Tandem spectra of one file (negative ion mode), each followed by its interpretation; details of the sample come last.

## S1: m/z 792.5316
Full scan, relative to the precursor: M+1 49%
strong (>30%): 253.2173 [C16H29O2-] 281.2487 [C18H33O2-]
medium (5-30%): 202.0788 254.2207 255.2329 [C16H31O2-] 279.2330 [C18H31O2-] 282.2520 742.5387
weak (<5%): 168.0430 506.3249
Annotation: Probably PC 34:2, C42H80NO8P, as [M+Cl]-. RT 162 s. CE 30.

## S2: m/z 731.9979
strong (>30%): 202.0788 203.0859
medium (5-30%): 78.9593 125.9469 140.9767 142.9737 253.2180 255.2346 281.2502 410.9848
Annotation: Tentative formulas, best first: C17H24N3O23P2S- (score 0.23, explains 67%). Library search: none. The spectrum may be mixed. RT 176 s. CE 30.

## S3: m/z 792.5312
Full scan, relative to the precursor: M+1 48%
strong (>30%): 202.0788 203.0861 253.2172 [C16H29O2-] 281.2487 [C18H33O2-]
medium (5-30%): 168.0440 254.2209 255.2336 [C16H31O2-] 279.2328 [C18H31O2-] 282.2520
weak (<5%): 742.5404
Annotation: Probably PC 34:2, C42H80NO8P, as [M+Cl]-. RT 172 s. CE 30.

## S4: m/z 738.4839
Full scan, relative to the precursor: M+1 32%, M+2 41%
strong (>30%): 202.0788 227.2015 [C14H27O2-] 253.2173 [C16H29O2-]
medium (5-30%): 203.0863 225.1864 [C14H25O2-] 254.2219 255.2340 281.2476 [C18H33O2-] 452.2760 688.4955
Annotation: C38H74ClNO8P-; most likely C38H74NO8P as [M+Cl]-. No structure assigned. RT 167 s. CE 30.

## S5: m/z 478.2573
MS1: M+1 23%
strong (>30%): 202.0788 203.0863 253.2172 [C16H29O2-]
medium (5-30%): 254.2226
weak (<5%): 140.0119 [C2H7NO4P-] 201.0715 202.9785 224.0680 283.2661 374.4544
Annotation: C22H41NO8P-; most likely C22H42NO8P as [M-H]-. No structure assigned. Likely class: Glycerophospholipids. RT 180 s. CE 30.
Chance of each structure for C22H42NO8P [M-H]-: 0.09 CCCCCCC=CCCCCCCCC(=O)OCC(COP(=O)(O)OCCN)OC=O (in silico) | 0.06 CCCCCCC=CCCCCCCCC(=O)OC(COC=O)COP(=O)(O)OCCN (in silico) | 0.85 none of these

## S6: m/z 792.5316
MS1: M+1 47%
strong (>30%): 202.0788 203.0863 253.2173 [C16H29O2-] 281.2486 [C18H33O2-]
medium (5-30%): 168.0441 254.2197 255.2331 [C16H31O2-] 279.2332 [C18H31O2-] 282.2532
weak (<5%): 742.5446
Annotation: Probably PC 34:2, C42H80NO8P, as [M+Cl]-. RT 167 s. CE 30.

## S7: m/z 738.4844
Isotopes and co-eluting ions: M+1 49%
strong (>30%): 202.0788 203.0862 253.2171 [C16H29O2-]
medium (5-30%): 227.2015 [C14H27O2-] 281.2495 [C18H33O2-]
weak (<5%): 201.0721 225.1868 [C14H25O2-] 253.2485 254.2215 255.2345
Annotation: C38H74ClNO8P-; most likely C38H74NO8P as [M+Cl]-. No structure assigned. Likely class: Glycerophospholipids. RT 173 s. CE 30.

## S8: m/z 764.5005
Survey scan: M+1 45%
strong (>30%): 253.2171 [C16H29O2-]
medium (5-30%): 254.2204
weak (<5%): 168.0430 202.0788 227.2014 251.2015 255.2332 279.2327 [C18H31O2-] 478.2928 714.5063
Annotation: Tentatively the lipid PC 32:2 (C40H76NO8P, [M+Cl]-). RT 184 s. CE 30.

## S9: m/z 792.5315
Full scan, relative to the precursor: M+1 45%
strong (>30%): 202.0788 253.2173 [C16H29O2-] 281.2486 [C18H33O2-]
medium (5-30%): 203.0858 254.2208 255.2332 [C16H31O2-] 279.2327 [C18H31O2-] 282.2511 742.5419
weak (<5%): 506.3276
Annotation: Probably PC 34:2, C42H80NO8P, as [M+Cl]-. RT 185 s. CE 30.

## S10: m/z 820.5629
strong (>30%): 202.0788 281.2486 [C18H33O2-]
medium (5-30%): 203.0864 279.2339 [C18H31O2-] 282.2517
weak (<5%): 436.4912 490.4866 491.4815 506.3255 770.5601
Annotation: Ion formula probably C44H84ClNO8P-. The spectrum may be mixed. RT 171 s. CE 30.

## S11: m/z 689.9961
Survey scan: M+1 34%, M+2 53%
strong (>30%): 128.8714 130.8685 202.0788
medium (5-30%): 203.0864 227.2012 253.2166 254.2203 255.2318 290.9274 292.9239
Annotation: Reads as inorganic or metal-containing ion. RT 161 s. CE 30.

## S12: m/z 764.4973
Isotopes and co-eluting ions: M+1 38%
strong (>30%): 253.2171 [C16H29O2-]
medium (5-30%): 202.0788 203.0860 254.2202
weak (<5%): 168.0429 279.2318 281.2465 303.2307 478.2900 714.5151
Annotation: Tentatively the lipid PC 32:2 (C40H76NO8P, [M+Cl]-). RT 161 s. CE 30.

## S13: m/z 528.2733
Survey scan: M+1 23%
strong (>30%): 202.0788 203.0861 303.2333 [C20H31O2-]
medium (5-30%): 140.0123 [C2H7NO4P-] 242.0449 [C13H8NO4-] 259.2440 [C19H31-]
weak (<5%): 196.0373 [C5H11NO5P-] 222.0286 285.2207 439.8706
Annotation: Ion formula probably C26H43NO8P-. RT 168 s. CE 30.
Chance of each structure for C26H44NO8P [M-H]-: 0.13 CCCCCC=CCC=CCC=CCC=CCCCC(=O)OC(COC=O)COP(=O)(O)OCCN (in silico) | 0.03 CCCCCC=CCC=CCC=CCC=CCCCC(=O)OCC(COP(=O)(O)OCCN)OC=O (in silico) | 0.84 none of these

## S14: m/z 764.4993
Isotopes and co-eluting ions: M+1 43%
strong (>30%): 253.2174 [C16H29O2-]
medium (5-30%): 202.0788 203.0860 254.2207
weak (<5%): 168.0434 224.0693 251.2024 279.2337 478.2933 714.5102
Annotation: Tentatively the lipid PC 32:2 (C40H76NO8P, [M+Cl]-). RT 166 s. CE 30.

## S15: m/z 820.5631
strong (>30%): 202.0788 281.2487 [C18H33O2-]
medium (5-30%): 203.0862 279.2347 282.2526
weak (<5%): 140.9769 202.1021 462.9907 506.3290 770.5789
Annotation: Ion formula probably C44H84ClNO8P-. The spectrum may be mixed. RT 163 s. CE 30.

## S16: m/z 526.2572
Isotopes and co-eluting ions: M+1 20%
strong (>30%): 202.0788 203.0864
medium (5-30%): 257.2280 [C19H29-] 301.2193
weak (<5%): 74.0071 118.0942 125.9243 192.0490 202.1022 458.3372
Annotation: C26H41NO8P-; most likely C26H42NO8P as [M-H]-. No structure assigned. Likely class: Glycerophospholipids. This scan alone may not settle the call. RT 170 s. CE 30.
Chance of each structure for C26H42NO8P [M-H]-: 0.07 CCC=CCC=CCC=CCC=CCC=CCCCC(=O)OC(COC=O)COP(=O)(O)OCCN (in silico) | 0.06 CCC=CCC=CCC=CCC=CCC=CCCCC(=O)OCC(COP(=O)(O)OCCN)OC=O (in silico) | 0.87 none of these

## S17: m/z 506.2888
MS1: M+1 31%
strong (>30%): 202.0788 203.0864 281.2489 [C18H33O2-]
medium (5-30%): 140.0124 [C2H7NO4P-] 282.2534
weak (<5%): 201.0697 314.8412 437.2988
Annotation: C24H45NO8P-; most likely C24H46NO8P as [M-H]-. No structure assigned. Likely class: Glycerophospholipids. RT 170 s. CE 30.
Chance of each structure for C24H46NO8P [M-H]-: 0.09 CCCCCCCCC=CCCCCCCCC(=O)OCC(COP(=O)(O)OCCN)OC=O (in silico) | 0.08 CCCCCCCCC=CCCCCCCCC(=O)OC(COC=O)COP(=O)(O)OCCN (in silico) | 0.83 none of these

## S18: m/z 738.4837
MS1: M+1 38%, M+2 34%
strong (>30%): 227.2016 [C14H27O2-] 253.2173 [C16H29O2-]
medium (5-30%): 225.1860 [C14H25O2-] 254.2207 255.2329 [C16H31O2-] 303.2330 [C20H31O2-]
weak (<5%): 228.2050 281.2484 [C18H33O2-] 452.2779 688.4928
Annotation: C38H74ClNO8P-; most likely C38H74NO8P as [M+Cl]-. No structure assigned. RT 162 s. CE 30.

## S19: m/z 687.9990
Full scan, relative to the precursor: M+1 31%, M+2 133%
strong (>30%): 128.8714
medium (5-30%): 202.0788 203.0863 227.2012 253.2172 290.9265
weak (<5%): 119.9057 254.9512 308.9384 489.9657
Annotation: Reads as inorganic or metal-containing ion. RT 161 s. CE 30.

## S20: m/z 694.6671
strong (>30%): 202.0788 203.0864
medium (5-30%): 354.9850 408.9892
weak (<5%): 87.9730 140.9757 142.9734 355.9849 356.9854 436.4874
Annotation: Reads as inorganic or metal-containing ion. The spectrum may be mixed. RT 188 s. CE 30.

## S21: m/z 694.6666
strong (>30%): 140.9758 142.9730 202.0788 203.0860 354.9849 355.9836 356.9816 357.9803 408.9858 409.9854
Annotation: Reads as inorganic or metal-containing ion. The spectrum may be mixed. RT 164 s. CE 30.

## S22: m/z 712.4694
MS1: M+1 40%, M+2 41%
strong (>30%): 202.0788 227.2016 [C14H27O2-]
medium (5-30%): 199.1714 203.0863 228.2051 253.2194 255.2343
weak (<5%): 225.1868 279.2320 [C18H31O2-] 452.2857
Annotation: Tentatively the lipid PC 28:0 (C36H72NO8P, [M+Cl]-). RT 163 s. CE 30.

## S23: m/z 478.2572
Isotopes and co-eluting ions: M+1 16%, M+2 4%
strong (>30%): 253.2173 [C16H29O2-]
medium (5-30%): 140.0118 [C2H7NO4P-] 202.0788 203.0856 254.2206 281.2487 [C18H33O2-] 282.2518 283.2643 [C18H35O2-]
weak (<5%): 195.0063 [C5H8O6P-] 196.0381
Annotation: C22H41NO8P-; most likely C22H42NO8P as [M-H]-. No structure assigned. Likely class: Glycerophospholipids. RT 170 s. CE 30.
Chance of each structure for C22H42NO8P [M-H]-: 0.09 CCCCCCC=CCCCCCCCC(=O)OCC(COP(=O)(O)OCCN)OC=O (in silico) | 0.06 CCCCCCC=CCCCCCCCC(=O)OC(COC=O)COP(=O)(O)OCCN (in silico) | 0.85 none of these

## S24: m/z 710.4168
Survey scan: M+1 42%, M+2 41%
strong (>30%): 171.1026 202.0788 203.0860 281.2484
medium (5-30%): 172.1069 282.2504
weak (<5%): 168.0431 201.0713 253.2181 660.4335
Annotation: Tentative formulas, best first: C43H56N3O6- (score 0.23, explains 82%). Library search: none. RT 178 s. CE 30.

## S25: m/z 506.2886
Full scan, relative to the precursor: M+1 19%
strong (>30%): 202.0788 203.0859 281.2484 [C18H33O2-]
medium (5-30%): 140.0121 [C2H7NO4P-] 202.1021 280.2366 282.2523
weak (<5%): 196.0383 [C5H11NO5P-] 273.8580 312.8329
Annotation: C24H45NO8P-; most likely C24H46NO8P as [M-H]-. No structure assigned. Likely class: Glycerophospholipids. RT 163 s. CE 30.
Chance of each structure for C24H46NO8P [M-H]-: 0.09 CCCCCCCCC=CCCCCCCCC(=O)OCC(COP(=O)(O)OCCN)OC=O (in silico) | 0.08 CCCCCCCCC=CCCCCCCCC(=O)OC(COC=O)COP(=O)(O)OCCN (in silico) | 0.83 none of these

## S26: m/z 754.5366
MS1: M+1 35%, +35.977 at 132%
strong (>30%): 253.2172 [C16H29O2-] 254.2206
medium (5-30%): 202.0788 227.2014 [C14H27O2-] 241.2171 [C15H29O2-] 242.2208 255.2319 [C16H31O2-] 267.2329 [C17H31O2-] 281.2486 [C18H33O2-] 466.3309 [C23H49NO6P-]
Annotation: C42H77NO8P-; most likely C42H78NO8P as [M-H]-. No structure assigned. Likely class: Glycerophospholipids. RT 181 s. CE 30.

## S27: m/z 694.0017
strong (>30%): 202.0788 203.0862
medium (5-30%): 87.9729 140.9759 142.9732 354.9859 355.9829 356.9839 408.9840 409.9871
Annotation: Reads as inorganic or metal-containing ion. The spectrum may be mixed. RT 177 s. CE 30.

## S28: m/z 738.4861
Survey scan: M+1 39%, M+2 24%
strong (>30%): 202.0788 227.2017 [C14H27O2-] 253.2175 [C16H29O2-]
medium (5-30%): 203.0863 225.1864 [C14H25O2-] 254.2208 255.2326 [C16H31O2-] 688.4954
weak (<5%): 228.2054 239.2015 [C15H27O2-]
Annotation: C38H74ClNO8P-; most likely C38H74NO8P as [M+Cl]-. No structure assigned. Likely class: Glycerophospholipids. RT 181 s. CE 30.

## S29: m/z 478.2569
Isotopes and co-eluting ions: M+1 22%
strong (>30%): 253.2172 [C16H29O2-]
medium (5-30%): 140.0118 [C2H7NO4P-] 202.0788 254.2205 281.2484 [C18H33O2-] 282.2519 283.2641 [C18H35O2-]
weak (<5%): 195.0066 196.0379 203.0863
Annotation: C22H41NO8P-; most likely C22H42NO8P as [M-H]-. No structure assigned. RT 161 s. CE 30.
Chance of each structure for C22H42NO8P [M-H]-: 0.09 CCCCCCC=CCCCCCCCC(=O)OCC(COP(=O)(O)OCCN)OC=O (in silico) | 0.06 CCCCCCC=CCCCCCCCC(=O)OC(COC=O)COP(=O)(O)OCCN (in silico) | 0.85 none of these

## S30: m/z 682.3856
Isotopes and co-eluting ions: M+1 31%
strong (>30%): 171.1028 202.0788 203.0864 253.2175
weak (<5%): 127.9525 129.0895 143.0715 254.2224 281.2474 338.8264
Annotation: Tentative formulas, best first: C41H52N3O6- (score 0.40, explains 84%). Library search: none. RT 186 s. CE 30.

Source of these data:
MS platform: Thermo Orbitrap Exploris 120
Preparation in this study: Cells scraped in cold 80% methanol, sonicated, dried under nitrogen, reconstituted; HILIC (BEH Amide) negative-mode Orbitrap Exploris 120, m/z 70-1050, MS2 HCD; pooled QC injected every 10 runs.
Run type: pooled QC
This injection: material: Tumor cells; chromatography: HILIC; ACQUITY UPLC BEH Amide (150 x 2.1 mm, 1.7 μm)
Data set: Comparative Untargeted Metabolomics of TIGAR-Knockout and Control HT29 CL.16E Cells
